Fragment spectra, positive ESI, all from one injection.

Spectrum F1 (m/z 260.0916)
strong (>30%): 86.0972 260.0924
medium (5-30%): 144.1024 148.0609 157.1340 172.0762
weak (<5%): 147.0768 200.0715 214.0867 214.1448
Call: The ion is C14H14NO4+. This scan alone may not settle the call. Observed at 5.7 min.

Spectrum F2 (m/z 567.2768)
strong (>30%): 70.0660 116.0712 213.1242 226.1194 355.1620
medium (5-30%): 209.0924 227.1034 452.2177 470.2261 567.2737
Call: Fragments with one fitting formula: 116.0712 C5H10NO2+, 70.0660 C4H8N+. Commonly read as 70.0660 (proline immonium), though other structures fit. Observed at 5.7 min.

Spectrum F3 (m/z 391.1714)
strong (>30%): 70.0660 [C4H8N+] 72.0816 [C4H10N+] 86.0972 [C5H12N+] 209.1293 [C11H17N2O2+]
medium (5-30%): 84.0816 [C5H10N+] 110.0720 144.1025 [C7H14NO2+] 159.1131 [C7H15N2O2+] 187.1085 [C8H15N2O3+] 229.1194 [C10H17N2O4+]
Call: Ion formula probably C16H27N2O9+. This scan alone may not settle the call. (p = 0.73). Observed at 5.7 min.

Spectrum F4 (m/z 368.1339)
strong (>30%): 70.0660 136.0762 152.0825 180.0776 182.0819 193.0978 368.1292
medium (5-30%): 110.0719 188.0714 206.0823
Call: Precursor loses C6H10O5 to 206.0823, C6H12O6 to 188.0714. Fragments with one fitting formula: 152.0825 C7H10N3O+, 136.0762 C8H10NO+, 110.0719 C5H8N3+, 70.0660 C4H8N+. Commonly read as 136.0762 (tyrosine immonium), 110.0719 (histidine immonium), 70.0660 (proline immonium), though other structures fit. Observed at 5.7 min.

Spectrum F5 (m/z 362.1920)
strong (>30%): 86.0972 [C5H12N+] 215.1397 [C10H19N2O3+] 230.1224
medium (5-30%): 73.0292 [C3H5O2+] 151.0871 [C8H11N2O+] 201.1239 [C9H17N2O3+] 212.1114 229.1190 [C10H17N2O4+] 231.0985 [C9H15N2O5+] 275.1398
Call: [M+H]+ of C15H27N3O7; a weak lead is Leu-Glu-Thr, CC(C)CC(N)C(=O)NC(CCC(=O)O)C(=O)NC(C(=O)O)C(C)O or something close to it. (p = 0.50). Observed at 5.7 min.

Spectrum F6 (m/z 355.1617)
strong (>30%): 70.0659 [C4H8N+] 102.0557 [C4H8NO2+] 148.0609 [C5H10NO4+] 181.0977 [C9H13N2O2+] 209.0928 [C10H13N2O3+]
medium (5-30%): 84.0452 [C4H6NO+] 130.0504 [C5H8NO3+] 245.1142 [C10H17N2O5+]
weak (<5%): 116.0712 227.1035 [C10H15N2O4+]
Call: C15H23N4O6+; most likely C15H22N4O6 as [M+H]+. No structure assigned. (p = 0.89). Observed at 5.7 min.
Ranked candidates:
- Glu-Pro-Gln, NC(=O)CCC(NC(=O)C1CCCN1C(=O)C(N)CCC(=O)O)C(=O)O as [M+H-H2O]+, p=0.19
- NC(=O)CCC(NC(=O)C1CCCN1C(=O)C1CCC(=O)N1)C(=O)O as [M+H]+ (in silico), p=0.15
- none of these, p=0.66

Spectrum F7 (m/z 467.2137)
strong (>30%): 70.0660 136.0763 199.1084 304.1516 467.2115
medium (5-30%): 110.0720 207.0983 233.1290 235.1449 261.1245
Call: Tentative formulas, best first: C21H31N4O8+ 0.22. Fragments with one fitting formula: 136.0763 C8H10NO+, 110.0720 C5H8N3+, 70.0660 C4H8N+. Commonly read as 136.0763 (tyrosine immonium), 110.0720 (histidine immonium), 70.0660 (proline immonium), though other structures fit. Observed at 5.7 min.

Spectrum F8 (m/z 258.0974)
strong (>30%): 143.0583 212.1290
medium (5-30%): 70.0660 [C4H8N+] 72.0816 [C4H10N+] 84.0452 [C4H6NO+] 86.0973 [C5H12N+] 97.0291 [C5H5O2+] 125.0241 [C6H5O3+] 155.0906 240.0876 [C11H14NO5+ loss of H2O]
Call: Ion formula probably C11H16NO6+. (p = 0.85). Observed at 5.7 min.

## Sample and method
Source given for the study: cereal vinegar sediment (food)
MS platform: Q Exactive HF-X
This injection: method: positive mode, HSS T3, Q Exactive HF-X; extract: 80% methanol; material: cereal vinegar sediment
Data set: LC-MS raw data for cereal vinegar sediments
